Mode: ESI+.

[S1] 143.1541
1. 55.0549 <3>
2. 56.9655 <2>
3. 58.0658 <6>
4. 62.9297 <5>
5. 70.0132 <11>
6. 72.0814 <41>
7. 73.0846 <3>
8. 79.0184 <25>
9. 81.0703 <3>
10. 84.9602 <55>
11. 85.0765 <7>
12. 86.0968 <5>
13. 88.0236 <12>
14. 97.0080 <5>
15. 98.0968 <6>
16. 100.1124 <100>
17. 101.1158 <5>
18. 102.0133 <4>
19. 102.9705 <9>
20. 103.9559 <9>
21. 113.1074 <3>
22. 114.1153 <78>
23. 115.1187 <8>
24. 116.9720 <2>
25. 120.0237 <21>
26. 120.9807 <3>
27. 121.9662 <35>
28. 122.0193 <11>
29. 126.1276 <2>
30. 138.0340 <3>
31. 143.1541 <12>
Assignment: C8H19N2+; most likely C8H18N2 as [M+H]+. No structure assigned. Elutes at 243 s.
Peak formulas, by exact mass: m/z 143.1541 C8H19N2+ (precursor); m/z 100.1124 C6H14N+ (loss of C2H5N); m/z 98.0968 C6H12N+ (loss of C2H7N); m/z 86.0968 C5H12N+ (loss of C3H7N); m/z 85.0765 C4H9N2+ (loss of C4H10); m/z 72.0814 C4H10N+ (loss of C4H9N); m/z 58.0658 C3H8N+ (loss of C5H11N)

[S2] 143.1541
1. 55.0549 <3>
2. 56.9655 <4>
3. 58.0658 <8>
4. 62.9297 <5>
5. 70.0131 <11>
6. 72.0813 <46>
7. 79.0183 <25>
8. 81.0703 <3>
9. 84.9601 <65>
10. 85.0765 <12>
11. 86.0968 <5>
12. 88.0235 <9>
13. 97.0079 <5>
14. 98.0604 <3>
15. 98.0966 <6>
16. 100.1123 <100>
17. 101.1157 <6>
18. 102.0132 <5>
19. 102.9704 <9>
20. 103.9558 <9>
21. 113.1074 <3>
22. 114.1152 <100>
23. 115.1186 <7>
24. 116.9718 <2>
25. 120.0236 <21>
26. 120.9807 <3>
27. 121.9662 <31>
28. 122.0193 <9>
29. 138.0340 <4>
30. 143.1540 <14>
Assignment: C8H19N2+; most likely C8H18N2 as [M+H]+. No structure assigned. Elutes at 232 s.
Peak formulas, by exact mass: m/z 143.1540 C8H19N2+ (precursor); m/z 100.1123 C6H14N+ (loss of C2H5N); m/z 98.0966 C6H12N+ (loss of C2H7N); m/z 86.0968 C5H12N+ (loss of C3H7N); m/z 85.0765 C4H9N2+ (loss of C4H10); m/z 72.0813 C4H10N+ (loss of C4H9N); m/z 58.0658 C3H8N+ (loss of C5H11N)

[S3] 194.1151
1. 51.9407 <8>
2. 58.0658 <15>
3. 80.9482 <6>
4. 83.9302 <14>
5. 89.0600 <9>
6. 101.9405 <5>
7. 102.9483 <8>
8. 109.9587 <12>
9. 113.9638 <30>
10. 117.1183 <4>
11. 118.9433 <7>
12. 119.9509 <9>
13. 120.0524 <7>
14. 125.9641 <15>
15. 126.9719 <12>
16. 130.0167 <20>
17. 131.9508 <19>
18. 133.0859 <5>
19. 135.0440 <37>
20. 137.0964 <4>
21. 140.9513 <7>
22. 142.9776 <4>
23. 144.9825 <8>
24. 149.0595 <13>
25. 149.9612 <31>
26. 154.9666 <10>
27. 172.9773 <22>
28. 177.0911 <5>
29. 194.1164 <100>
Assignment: Likely inorganic or metal-containing ion. This scan alone may not settle the call. Elutes at 237 s.

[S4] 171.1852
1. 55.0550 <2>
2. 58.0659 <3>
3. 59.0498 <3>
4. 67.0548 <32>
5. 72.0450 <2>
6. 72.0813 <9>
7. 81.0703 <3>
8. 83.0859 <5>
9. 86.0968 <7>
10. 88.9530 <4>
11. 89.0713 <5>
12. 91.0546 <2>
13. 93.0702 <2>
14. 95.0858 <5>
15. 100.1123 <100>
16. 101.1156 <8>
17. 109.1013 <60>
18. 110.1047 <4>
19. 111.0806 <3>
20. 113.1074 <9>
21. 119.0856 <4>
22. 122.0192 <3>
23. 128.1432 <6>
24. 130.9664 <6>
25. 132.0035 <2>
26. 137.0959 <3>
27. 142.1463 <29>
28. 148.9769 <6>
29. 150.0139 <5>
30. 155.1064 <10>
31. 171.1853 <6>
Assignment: C10H23N2+; most likely C10H22N2 as [M+H]+. No structure assigned. Elutes at 249 s.
Peak formulas, by exact mass: m/z 171.1853 C10H23N2+ (precursor); m/z 128.1432 C8H18N+ (loss of C2H5N); m/z 113.1074 C6H13N2+ (loss of C4H10); m/z 100.1123 C6H14N+ (loss of C4H9N); m/z 86.0968 C5H12N+ (loss of C5H11N); m/z 83.0859 C6H11+ (loss of C4H12N2); m/z 72.0813 C4H10N+ (loss of C6H13N); m/z 67.0548 C5H7+ (loss of C5H16N2)

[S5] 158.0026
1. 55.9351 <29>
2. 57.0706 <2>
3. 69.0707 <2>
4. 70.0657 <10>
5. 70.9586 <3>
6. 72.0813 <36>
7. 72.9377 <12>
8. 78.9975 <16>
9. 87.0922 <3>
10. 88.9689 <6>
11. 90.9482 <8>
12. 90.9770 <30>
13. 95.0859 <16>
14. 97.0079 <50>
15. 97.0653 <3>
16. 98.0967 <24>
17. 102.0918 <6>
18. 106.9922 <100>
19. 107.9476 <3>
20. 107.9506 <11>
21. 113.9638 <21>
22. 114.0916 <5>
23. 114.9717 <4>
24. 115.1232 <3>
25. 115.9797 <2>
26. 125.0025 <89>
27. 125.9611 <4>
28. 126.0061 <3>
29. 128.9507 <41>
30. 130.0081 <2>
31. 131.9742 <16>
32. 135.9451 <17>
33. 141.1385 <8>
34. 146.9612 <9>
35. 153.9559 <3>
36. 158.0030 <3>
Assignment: No confident formula. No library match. Elutes at 237 s.

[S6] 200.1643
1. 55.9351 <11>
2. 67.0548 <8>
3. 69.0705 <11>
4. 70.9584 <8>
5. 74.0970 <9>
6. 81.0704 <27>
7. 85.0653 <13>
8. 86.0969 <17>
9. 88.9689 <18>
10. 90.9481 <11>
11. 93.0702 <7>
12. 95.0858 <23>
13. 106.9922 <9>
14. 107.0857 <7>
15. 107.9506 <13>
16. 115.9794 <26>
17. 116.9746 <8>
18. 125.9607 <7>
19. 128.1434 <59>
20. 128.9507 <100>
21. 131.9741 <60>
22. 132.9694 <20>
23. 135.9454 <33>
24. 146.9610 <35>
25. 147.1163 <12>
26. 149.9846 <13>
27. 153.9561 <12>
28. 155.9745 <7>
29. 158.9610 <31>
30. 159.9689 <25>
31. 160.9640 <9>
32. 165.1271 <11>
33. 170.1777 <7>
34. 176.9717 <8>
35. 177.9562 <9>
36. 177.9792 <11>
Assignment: Tentative composition C11H22NO2+. Some main peaks are unassigned, so the spectrum may be mixed. Elutes at 234 s.

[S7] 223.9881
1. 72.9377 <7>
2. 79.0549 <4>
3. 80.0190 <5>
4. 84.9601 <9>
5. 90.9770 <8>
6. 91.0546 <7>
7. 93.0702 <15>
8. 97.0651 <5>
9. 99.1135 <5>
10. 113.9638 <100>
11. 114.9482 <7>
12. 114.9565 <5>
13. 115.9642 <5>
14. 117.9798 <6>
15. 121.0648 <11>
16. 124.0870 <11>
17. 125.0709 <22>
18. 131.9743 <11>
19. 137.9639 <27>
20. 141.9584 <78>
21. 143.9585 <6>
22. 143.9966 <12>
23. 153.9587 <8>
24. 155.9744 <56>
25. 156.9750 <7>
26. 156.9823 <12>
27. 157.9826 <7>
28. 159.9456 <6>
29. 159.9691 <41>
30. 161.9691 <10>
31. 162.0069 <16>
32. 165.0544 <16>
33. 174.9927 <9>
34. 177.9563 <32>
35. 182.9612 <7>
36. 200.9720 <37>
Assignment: Likely inorganic or metal-containing ion. Elutes at 248 s.

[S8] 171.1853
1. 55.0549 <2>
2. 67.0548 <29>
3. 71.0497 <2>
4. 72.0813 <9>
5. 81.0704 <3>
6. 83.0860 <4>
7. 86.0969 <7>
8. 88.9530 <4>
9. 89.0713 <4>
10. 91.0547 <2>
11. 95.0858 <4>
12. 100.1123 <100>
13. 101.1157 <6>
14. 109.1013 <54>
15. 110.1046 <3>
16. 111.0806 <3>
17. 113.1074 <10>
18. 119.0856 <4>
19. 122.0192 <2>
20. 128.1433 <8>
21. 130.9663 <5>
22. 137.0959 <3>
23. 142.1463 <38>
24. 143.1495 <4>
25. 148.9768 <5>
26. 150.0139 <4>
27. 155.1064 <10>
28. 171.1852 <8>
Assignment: C10H23N2+; most likely C10H22N2 as [M+H]+. No structure assigned. Elutes at 238 s.
Peak formulas, by exact mass: m/z 171.1852 C10H23N2+ (precursor); m/z 128.1433 C8H18N+ (loss of C2H5N); m/z 113.1074 C6H13N2+ (loss of C4H10); m/z 100.1123 C6H14N+ (loss of C4H9N); m/z 86.0969 C5H12N+ (loss of C5H11N); m/z 83.0860 C6H11+ (loss of C4H12N2); m/z 72.0813 C4H10N+ (loss of C6H13N); m/z 67.0548 C5H7+ (loss of C5H16N2)

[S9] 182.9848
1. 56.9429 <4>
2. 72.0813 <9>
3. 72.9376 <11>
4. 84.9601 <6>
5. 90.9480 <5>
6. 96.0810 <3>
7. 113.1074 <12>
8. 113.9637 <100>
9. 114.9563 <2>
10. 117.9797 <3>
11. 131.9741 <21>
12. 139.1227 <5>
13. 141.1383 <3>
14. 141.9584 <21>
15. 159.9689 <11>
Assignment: Likely inorganic or metal-containing ion. Elutes at 242 s.

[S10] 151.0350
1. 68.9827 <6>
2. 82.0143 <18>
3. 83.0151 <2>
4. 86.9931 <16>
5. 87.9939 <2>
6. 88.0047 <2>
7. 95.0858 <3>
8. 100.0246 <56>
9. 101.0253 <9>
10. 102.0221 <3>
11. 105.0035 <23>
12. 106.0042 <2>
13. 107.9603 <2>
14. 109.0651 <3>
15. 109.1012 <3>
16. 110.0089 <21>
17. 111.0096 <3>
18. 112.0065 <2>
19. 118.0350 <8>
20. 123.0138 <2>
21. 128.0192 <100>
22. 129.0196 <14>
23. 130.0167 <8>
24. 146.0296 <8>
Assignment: Reads as magnesium adduct ion (MgC5H7N2O2+). Elutes at 238 s.

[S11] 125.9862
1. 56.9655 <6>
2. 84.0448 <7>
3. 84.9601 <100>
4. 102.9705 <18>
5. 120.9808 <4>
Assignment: Reads as calcium adduct ion (CaC3H4NO2+). Elutes at 237 s.

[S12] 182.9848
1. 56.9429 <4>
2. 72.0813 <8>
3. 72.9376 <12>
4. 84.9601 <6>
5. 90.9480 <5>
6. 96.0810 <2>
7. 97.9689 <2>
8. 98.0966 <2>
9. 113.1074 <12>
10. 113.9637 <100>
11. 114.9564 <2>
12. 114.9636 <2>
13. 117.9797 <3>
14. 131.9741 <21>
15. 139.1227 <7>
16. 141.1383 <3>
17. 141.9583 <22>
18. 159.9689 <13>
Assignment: Likely inorganic or metal-containing ion. Elutes at 252 s.

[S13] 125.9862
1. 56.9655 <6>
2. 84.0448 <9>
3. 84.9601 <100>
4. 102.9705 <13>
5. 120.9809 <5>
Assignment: Reads as calcium adduct ion (CaC3H4NO2+). Elutes at 250 s.

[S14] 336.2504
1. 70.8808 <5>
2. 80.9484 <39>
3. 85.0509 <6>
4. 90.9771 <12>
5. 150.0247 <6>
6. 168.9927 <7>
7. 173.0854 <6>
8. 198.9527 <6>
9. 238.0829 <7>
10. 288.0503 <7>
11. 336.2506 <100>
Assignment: Composition C18H35NNaO3+; not identified further. Another ion of the same compound would help confirm this. Elutes at 240 s.

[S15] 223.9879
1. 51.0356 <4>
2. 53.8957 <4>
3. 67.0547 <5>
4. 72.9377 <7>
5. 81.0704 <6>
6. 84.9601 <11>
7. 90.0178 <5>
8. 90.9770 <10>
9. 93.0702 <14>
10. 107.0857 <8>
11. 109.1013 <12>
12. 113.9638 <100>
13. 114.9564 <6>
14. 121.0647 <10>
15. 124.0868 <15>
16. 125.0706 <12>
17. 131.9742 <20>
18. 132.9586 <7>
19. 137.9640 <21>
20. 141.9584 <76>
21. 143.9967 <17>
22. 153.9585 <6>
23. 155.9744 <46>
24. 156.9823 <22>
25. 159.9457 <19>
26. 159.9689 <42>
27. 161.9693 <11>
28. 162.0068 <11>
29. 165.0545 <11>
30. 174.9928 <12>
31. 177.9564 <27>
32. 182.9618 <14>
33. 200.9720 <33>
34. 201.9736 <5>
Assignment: Likely inorganic or metal-containing ion. Elutes at 235 s.

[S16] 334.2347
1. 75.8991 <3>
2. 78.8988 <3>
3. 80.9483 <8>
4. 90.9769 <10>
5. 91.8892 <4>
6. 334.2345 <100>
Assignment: Tentative composition C18H33NNaO3+. This scan alone may not settle the call. Elutes at 252 s.

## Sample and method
Source: Homo sapiens
MS platform: Q Exactive
Study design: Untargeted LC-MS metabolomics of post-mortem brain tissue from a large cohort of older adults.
Material: brain tissue
Study: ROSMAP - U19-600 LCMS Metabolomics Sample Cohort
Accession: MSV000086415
